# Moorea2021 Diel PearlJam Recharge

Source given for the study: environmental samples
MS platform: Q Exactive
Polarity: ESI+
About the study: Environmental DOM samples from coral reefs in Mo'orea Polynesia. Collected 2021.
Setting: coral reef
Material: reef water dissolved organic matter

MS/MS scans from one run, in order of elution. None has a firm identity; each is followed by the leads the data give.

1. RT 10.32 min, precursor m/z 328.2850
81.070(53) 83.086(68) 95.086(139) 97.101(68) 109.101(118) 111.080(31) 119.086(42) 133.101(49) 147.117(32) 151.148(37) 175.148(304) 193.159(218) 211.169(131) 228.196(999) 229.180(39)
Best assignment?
Ion formula C19H38NO3+; adduct and structure open. This scan alone may not settle the call. Estimated probability 0.96.
Peak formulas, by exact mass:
228.196 = C13H26NO2+
211.169 = C13H23O2+
175.148 = C13H19+
133.101 = C10H13+
119.086 = C9H11+
109.101 = C8H13+
97.101 = C7H13+
95.086 = C7H11+
83.086 = C6H11+
81.070 = C6H9+

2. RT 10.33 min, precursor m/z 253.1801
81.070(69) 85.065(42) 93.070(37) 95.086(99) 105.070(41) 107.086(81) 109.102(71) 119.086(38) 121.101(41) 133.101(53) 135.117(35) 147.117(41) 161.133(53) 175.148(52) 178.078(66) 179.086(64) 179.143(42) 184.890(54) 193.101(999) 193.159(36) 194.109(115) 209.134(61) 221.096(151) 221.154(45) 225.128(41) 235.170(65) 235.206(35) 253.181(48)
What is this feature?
Ion formula C15H25O3+; adduct and structure open. This scan alone may not settle the call. Some main peaks are unassigned, so the spectrum may be mixed.

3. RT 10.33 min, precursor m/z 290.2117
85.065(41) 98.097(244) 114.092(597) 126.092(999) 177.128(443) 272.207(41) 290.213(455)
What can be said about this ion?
Tentative composition C18H28NO2+. Estimated probability 0.82.
Peak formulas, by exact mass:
290.213 = C18H28NO2+ precursor
177.128 = C12H17O+
126.092 = C7H12NO+
114.092 = C6H12NO+
98.097 = C6H12N+
85.065 = C5H9O+

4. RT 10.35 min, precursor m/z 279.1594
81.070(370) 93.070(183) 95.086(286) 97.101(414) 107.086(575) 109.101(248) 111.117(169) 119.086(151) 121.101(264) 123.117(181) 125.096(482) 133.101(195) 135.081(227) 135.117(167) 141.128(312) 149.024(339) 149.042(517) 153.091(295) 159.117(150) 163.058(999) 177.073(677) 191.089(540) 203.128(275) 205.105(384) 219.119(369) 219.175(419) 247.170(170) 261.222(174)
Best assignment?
C16H23O4+; most likely C16H22O4 as [M+H]+. No structure assigned. Estimated probability 0.88.
Peak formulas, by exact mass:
203.128 = C10H19O4+ (loss of C6H4)
159.117 = C12H15+
153.091 = C9H13O2+
149.024 = C8H5O3+
141.128 = C9H17O+
135.117 = C10H15+
135.081 = C9H11O+
133.101 = C10H13+
125.096 = C8H13O+
123.117 = C9H15+
121.101 = C9H13+
119.086 = C9H11+
111.117 = C8H15+
109.101 = C8H13+
107.086 = C8H11+
97.101 = C7H13+
95.086 = C7H11+
93.070 = C7H9+
81.070 = C6H9+

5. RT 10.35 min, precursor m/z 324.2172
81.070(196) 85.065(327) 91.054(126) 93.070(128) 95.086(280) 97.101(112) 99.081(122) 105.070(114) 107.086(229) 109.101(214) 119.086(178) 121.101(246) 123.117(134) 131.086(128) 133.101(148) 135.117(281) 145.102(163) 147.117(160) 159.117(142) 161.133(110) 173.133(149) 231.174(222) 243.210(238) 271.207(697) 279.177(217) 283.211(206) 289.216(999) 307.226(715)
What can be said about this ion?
Tentative composition C18H30NO4+. This ion alone may not settle the call. Estimated probability 0.77.
Peak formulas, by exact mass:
231.174 = C16H23O+ (loss of C2H7NO3)
173.133 = C13H17+
161.133 = C12H17+
159.117 = C12H15+
147.117 = C11H15+
145.102 = C11H13+
135.117 = C10H15+
133.101 = C10H13+
131.086 = C10H11+
123.117 = C9H15+
121.101 = C9H13+
119.086 = C9H11+
109.101 = C8H13+
107.086 = C8H11+
105.070 = C8H9+
99.081 = C6H11O+
97.101 = C7H13+
95.086 = C7H11+
93.070 = C7H9+
91.054 = C7H7+
85.065 = C5H9O+
81.070 = C6H9+

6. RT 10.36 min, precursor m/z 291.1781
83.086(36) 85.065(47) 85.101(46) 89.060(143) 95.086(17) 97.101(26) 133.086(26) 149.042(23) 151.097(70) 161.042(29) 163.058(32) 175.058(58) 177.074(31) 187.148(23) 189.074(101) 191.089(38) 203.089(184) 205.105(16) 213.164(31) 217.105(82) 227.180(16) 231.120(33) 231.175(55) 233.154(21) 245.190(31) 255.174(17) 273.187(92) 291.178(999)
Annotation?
Tentative composition C18H27OS+. This scan alone may not settle the call. Estimated probability 0.88.
Peak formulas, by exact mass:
291.178 = C18H27OS+ precursor
255.174 = C18H23O+ (loss of H4S)
245.190 = C17H25O+ (loss of CH2S)
231.175 = C16H23O+ (loss of C2H4S)
231.120 = C15H19S+ (loss of C3H8O)
227.180 = C17H23+ (loss of CH4OS)
217.105 = C14H17S+ (loss of C4H10O)
213.164 = C16H21+ (loss of C2H6OS)
205.105 = C13H17S+ (loss of C5H10O)
203.089 = C13H15S+ (loss of C5H12O)
191.089 = C12H15S+
189.074 = C12H13S+
187.148 = C14H19+
177.074 = C11H13S+
175.058 = C11H11S+
163.058 = C10H11S+
161.042 = C10H9S+
149.042 = C9H9S+
97.101 = C7H13+
95.086 = C7H11+
85.101 = C6H13+
85.065 = C5H9O+
83.086 = C6H11+

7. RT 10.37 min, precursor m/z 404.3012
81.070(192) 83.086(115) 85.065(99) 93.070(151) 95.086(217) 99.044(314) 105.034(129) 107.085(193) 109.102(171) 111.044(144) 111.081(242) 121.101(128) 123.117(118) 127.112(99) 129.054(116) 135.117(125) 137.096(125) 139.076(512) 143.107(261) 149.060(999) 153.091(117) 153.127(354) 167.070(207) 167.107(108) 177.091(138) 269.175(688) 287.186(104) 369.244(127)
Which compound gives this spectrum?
Tentative composition C21H42NO6+. Estimated probability 0.53.
Peak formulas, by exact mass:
287.186 = C15H27O5+
177.091 = C11H13O2+
167.107 = C10H15O2+
167.070 = C9H11O3+
153.127 = C10H17O+
153.091 = C9H13O2+
149.060 = C9H9O2+
143.107 = C8H15O2+
139.076 = C8H11O2+
137.096 = C9H13O+
135.117 = C10H15+
129.054 = C6H9O3+
127.112 = C8H15O+
123.117 = C9H15+
121.101 = C9H13+
111.081 = C7H11O+
111.044 = C6H7O2+
109.102 = C8H13+
107.085 = C8H11+
105.034 = C7H5O+
99.044 = C5H7O2+
95.086 = C7H11+
93.070 = C7H9+
85.065 = C5H9O+
83.086 = C6H11+
81.070 = C6H9+

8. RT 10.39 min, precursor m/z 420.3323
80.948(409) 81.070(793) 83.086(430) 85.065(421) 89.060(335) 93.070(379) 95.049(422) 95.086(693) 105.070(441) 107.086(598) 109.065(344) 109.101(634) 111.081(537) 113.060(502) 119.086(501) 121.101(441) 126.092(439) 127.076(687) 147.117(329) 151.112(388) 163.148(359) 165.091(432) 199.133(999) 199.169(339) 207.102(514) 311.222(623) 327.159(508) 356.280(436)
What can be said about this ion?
Tentative formulas, best first: C22H46NO6+ 0.76. Assuming C22H46NO6+: fragments: 356.280 C20H38NO4+, 207.102 C12H15O3+, 199.169 C12H23O2+, 199.133 C11H19O3+, 165.091 C10H13O2+, 163.148 C12H19+, 151.112 C10H15O+, 147.117 C11H15+, 127.076 C7H11O2+, 121.101 C9H13+, 119.086 C9H11+, 113.060 C6H9O2+, 111.081 C7H11O+, 109.101 C8H13+, 109.065 C7H9O+, 107.086 C8H11+, 105.070 C8H9+, 95.086 C7H11+, 95.049 C6H7O+, 93.070 C7H9+, 85.065 C5H9O+, 83.086 C6H11+, 81.070 C6H9+.
